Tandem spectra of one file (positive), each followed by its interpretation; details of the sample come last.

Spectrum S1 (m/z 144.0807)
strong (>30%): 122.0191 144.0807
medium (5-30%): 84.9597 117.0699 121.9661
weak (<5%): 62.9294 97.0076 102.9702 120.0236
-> The ion is C10H10N+. Possibly formed in the source. Retention 3.3 min.

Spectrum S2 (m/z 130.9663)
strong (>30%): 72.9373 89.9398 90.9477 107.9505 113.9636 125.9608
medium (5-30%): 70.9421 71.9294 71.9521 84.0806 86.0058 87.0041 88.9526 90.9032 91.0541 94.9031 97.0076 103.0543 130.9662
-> Reads as inorganic or metal-containing ion. (p = 0.80). Retention 3.3 min.

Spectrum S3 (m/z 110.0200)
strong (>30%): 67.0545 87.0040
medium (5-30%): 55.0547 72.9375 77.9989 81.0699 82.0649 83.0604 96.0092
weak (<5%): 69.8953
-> Reads as magnesium adduct ion (MgC2H4N3O+). This scan alone may not settle the call. (p = 0.90). Retention 3.3 min.

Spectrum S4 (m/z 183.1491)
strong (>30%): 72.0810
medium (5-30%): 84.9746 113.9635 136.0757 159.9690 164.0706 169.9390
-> Ion C10H19N2O+, likely [M+H]+ of C10H18N2O; structure open. (p = 0.87). Retention 3.3 min.
Fragment ions: 72.0810 = C4H10N+

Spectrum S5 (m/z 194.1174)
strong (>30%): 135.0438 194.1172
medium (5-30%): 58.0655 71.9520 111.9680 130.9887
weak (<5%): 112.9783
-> Ion C11H16NO2+, likely [M]+ of C11H16NO2; structure open. (p = 0.81). Retention 3.4 min.
Candidates for C11H16NO2 [M]+, with the chance of each: 48% (4-carboxyphenyl)methyl-trimethylazanium, C[N+](C)(C)Cc1ccc(C(=O)O)cc1 | 3% (3-carboxyphenyl)methyl-trimethylazanium, C[N+](C)(C)Cc1cccc(C(=O)O)c1 | 49% something else
Fragment ions: 58.0655 = C3H8N+ | 135.0438 = C8H7O2+ (C3H9N lost) | 194.1172 = C11H16NO2+ precursor

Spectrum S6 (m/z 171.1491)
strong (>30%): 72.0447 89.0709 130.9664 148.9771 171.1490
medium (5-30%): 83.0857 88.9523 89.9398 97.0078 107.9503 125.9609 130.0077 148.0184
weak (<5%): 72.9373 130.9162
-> Tentative composition C9H19N2O+. Retention 3.4 min.

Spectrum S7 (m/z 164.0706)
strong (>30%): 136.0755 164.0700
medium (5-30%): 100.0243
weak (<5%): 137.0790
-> The ion is C9H10NO2+. This scan alone may not settle the call. (p = 0.98). Retention 3.5 min.
Candidates for C9H11NO3 [M+H-H2O]+, with the chance of each: 27% Tyrosine, NC(Cc1ccc(O)cc1)C(=O)O | 73% something else
Fragment ions: 136.0755 = C8H10NO+ (CO lost) | 164.0700 = C9H10NO2+ precursor

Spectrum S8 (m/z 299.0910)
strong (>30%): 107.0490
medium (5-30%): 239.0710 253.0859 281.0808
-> Ion C17H15O5+, likely [M+H]+ of C17H14O5; structure open. (p = 0.86). Retention 3.5 min.
Candidates for C17H14O5 [M+H]+, with the chance of each: 49% O=C1C=C(c2ccc(O)cc2O)C(Cc2ccc(O)cc2)O1 | 4% O=C(O)C=C1c2ccc(O)cc2OC1Cc1ccc(O)cc1 | 3% O=C1OC(Cc2ccc(O)cc2)C(c2ccc(O)cc2)=C1O | 44% something else
Fragment ions: 107.0490 = C7H7O+ | 239.0710 = C15H11O3+ (C2H4O2 lost) | 253.0859 = C16H13O3+ (CH2O2 lost) | 281.0808 = C17H13O4+ (H2O lost)

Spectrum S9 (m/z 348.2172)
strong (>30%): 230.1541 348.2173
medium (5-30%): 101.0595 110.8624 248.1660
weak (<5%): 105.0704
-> The ion is C20H30NO4+. This scan alone may not settle the call. (p = 0.95). Retention 3.5 min.
Fragment ions: 101.0595 = C5H9O2+ | 105.0704 = C8H9+ | 230.1541 = C15H20NO+ | 348.2173 = C20H30NO4+ precursor

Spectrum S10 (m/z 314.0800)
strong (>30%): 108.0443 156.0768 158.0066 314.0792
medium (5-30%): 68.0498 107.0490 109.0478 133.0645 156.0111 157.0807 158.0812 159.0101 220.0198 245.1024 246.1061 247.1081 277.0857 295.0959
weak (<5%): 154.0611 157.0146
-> Low-mass fragments fit 158.0812 C7H12NO3+, 156.0768 C6H10N3O2+, 108.0443 C6H6NO+, 107.0490 C7H7O+, 68.0498 C4H6N+. No formula scored well. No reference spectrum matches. Retention 3.6 min.

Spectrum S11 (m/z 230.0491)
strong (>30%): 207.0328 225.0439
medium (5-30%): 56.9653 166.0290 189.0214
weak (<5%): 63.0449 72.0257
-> Reads as siloxane background ion. (p = 0.95). Retention 3.7 min.

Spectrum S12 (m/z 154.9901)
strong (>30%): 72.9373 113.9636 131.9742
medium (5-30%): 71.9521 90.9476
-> Reads as inorganic or metal-containing ion. (p = 0.80). Retention 3.7 min.

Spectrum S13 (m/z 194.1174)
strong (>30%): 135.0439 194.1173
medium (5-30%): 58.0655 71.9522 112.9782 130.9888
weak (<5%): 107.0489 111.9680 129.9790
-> Ion C11H16NO2+, likely [M]+ of C11H16NO2; structure open. (p = 0.81). Retention 3.8 min.
Candidates for C11H16NO2 [M]+, with the chance of each: 48% (4-carboxyphenyl)methyl-trimethylazanium, C[N+](C)(C)Cc1ccc(C(=O)O)cc1 | 3% (3-carboxyphenyl)methyl-trimethylazanium, C[N+](C)(C)Cc1cccc(C(=O)O)c1 | 49% something else
Fragment ions: 58.0655 = C3H8N+ | 107.0489 = C7H7O+ (C4H9NO lost) | 135.0439 = C8H7O2+ (C3H9N lost) | 194.1173 = C11H16NO2+ precursor

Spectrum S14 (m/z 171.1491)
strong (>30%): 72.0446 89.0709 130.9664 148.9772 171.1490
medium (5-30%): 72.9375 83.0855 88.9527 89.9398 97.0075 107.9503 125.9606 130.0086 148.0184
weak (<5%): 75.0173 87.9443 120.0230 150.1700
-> Tentative composition C9H19N2O+. Retention 3.8 min.

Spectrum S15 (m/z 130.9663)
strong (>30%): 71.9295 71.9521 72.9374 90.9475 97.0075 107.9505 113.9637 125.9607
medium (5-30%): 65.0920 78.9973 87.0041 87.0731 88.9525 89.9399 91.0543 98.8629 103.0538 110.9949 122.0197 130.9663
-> Reads as inorganic or metal-containing ion. (p = 0.80). Retention 3.8 min.

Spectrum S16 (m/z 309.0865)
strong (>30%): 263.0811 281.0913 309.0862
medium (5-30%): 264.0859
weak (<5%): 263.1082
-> [M+H]+ of C17H12N2O4, probably Flazin, O=C(O)c1cc2c([nH]c3ccccc32)c(-c2ccc(CO)o2)n1. (p = 0.75). Retention 3.8 min.
Candidates for C17H12N2O4 [M+H]+, with the chance of each: 75% Flazin, O=C(O)c1cc2c([nH]c3ccccc32)c(-c2ccc(CO)o2)n1 | 25% something else
Fragment ions: 263.0811 = C16H11N2O2+ (CH2O2 lost) | 281.0913 = C16H13N2O3+ (CO lost) | 309.0862 = C17H13N2O4+ precursor

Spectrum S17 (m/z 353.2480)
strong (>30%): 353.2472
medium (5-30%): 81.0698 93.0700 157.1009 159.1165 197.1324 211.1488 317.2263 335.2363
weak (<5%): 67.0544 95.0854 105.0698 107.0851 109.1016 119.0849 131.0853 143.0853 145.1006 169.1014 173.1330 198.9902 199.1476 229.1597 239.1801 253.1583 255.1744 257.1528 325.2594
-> Tentative composition C24H33O2+. (p = 0.87). Retention 3.9 min.
Fragment ions: 67.0544 = C5H7+ | 81.0698 = C6H9+ | 93.0700 = C7H9+ | 95.0854 = C7H11+ | 105.0698 = C8H9+ | 107.0851 = C8H11+ | 109.1016 = C8H13+ | 119.0849 = C9H11+ | 131.0853 = C10H11+ | 143.0853 = C11H11+ | 145.1006 = C11H13+ | 157.1009 = C12H13+ | 159.1165 = C12H15+ | 169.1014 = C13H13+ | 173.1330 = C13H17+ | 197.1324 = C15H17+ | 199.1476 = C15H19+ | 211.1488 = C16H19+ | 239.1801 = C18H23+ | 253.1583 = C18H21O+ | 255.1744 = C18H23O+ (C6H10O lost) | 257.1528 = C17H21O2+ (C7H12 lost) | 317.2263 = C24H29+ (2 H2O lost) | 335.2363 = C24H31O+ (H2O lost) | 353.2472 = C24H33O2+ precursor

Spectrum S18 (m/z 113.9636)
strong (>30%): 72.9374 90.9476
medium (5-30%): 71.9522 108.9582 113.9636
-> Reads as iron adduct ion (FeC2H4NO+). (p = 0.97). Retention 3.9 min.

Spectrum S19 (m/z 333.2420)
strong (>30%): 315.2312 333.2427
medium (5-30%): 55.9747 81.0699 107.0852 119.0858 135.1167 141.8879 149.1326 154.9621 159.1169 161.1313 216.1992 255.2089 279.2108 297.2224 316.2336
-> Ion C21H33O3+, likely [M+H]+ of C21H32O3; structure open. Class: Steroids and steroid derivatives. (p = 0.70). Retention 4.0 min.
Candidates for C21H32O3 [M+H]+, with the chance of each: 22% 21-Hydroxypregnenolone, CC12CCC(O)CC1=CCC1C2CCC2(C)C(C(=O)CO)CCC12 | 18% oxymetholone, CC12CC(=CO)C(=O)CC1CCC1C2CCC2(C)C1CCC2(C)O | 14% CC(=O)C1CCC2C3CC4OC45CC(O)CCC5(C)C3CCC12C | 46% something else
Fragment ions: 81.0699 = C6H9+ | 107.0852 = C8H11+ | 119.0858 = C9H11+ | 135.1167 = C10H15+ | 149.1326 = C11H17+ | 159.1169 = C12H15+ | 279.2108 = C21H27+ (3 H2O lost) | 315.2312 = C21H31O2+ (H2O lost) | 333.2427 = C21H33O3+ precursor

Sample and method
Species: Rattus norvegicus
Acquired on: Q Exactive
Material: cecum
Extract: 50% MeOH
Setting: site MI
Method: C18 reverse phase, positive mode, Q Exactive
Data set: CMI - SEED - Cecum Metabolomics
Keywords: rat, cecum, SEED, CMI
